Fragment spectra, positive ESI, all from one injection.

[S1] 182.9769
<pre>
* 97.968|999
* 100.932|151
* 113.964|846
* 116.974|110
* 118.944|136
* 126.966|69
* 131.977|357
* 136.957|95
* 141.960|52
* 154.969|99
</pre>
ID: Likely inorganic or metal-containing ion. (p = 0.80). It comes off at 645 s.

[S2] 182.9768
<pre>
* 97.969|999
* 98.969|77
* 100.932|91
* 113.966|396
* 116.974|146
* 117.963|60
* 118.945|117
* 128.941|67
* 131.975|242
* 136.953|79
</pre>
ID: Likely inorganic or metal-containing ion. (p = 0.80). It comes off at 640 s.

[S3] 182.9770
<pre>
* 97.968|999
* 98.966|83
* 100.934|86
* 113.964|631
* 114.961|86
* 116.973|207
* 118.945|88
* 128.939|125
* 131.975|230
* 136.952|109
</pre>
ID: Likely inorganic or metal-containing ion. (p = 0.80). It comes off at 643 s.

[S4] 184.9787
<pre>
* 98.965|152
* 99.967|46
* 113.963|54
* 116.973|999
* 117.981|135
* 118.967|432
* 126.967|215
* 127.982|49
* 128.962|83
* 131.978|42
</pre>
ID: Likely inorganic or metal-containing ion. A better scan would help confirm this. (p = 0.74). It comes off at 588 s.

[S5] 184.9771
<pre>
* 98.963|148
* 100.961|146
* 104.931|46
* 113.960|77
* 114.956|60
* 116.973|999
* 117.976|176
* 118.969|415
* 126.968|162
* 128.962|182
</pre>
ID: Likely inorganic or metal-containing ion. A better scan would help confirm this. (p = 0.50). It comes off at 586 s.

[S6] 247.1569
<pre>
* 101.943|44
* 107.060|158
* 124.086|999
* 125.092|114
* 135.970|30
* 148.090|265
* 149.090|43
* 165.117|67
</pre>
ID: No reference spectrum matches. Tentative formulas, best first: C13H19N4O+ (70% of fragment height). It comes off at 579 s.

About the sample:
Instrument: micrOTOF-Q II
Run type: blank
Project: Determinants of Chagas disease progression
MassIVE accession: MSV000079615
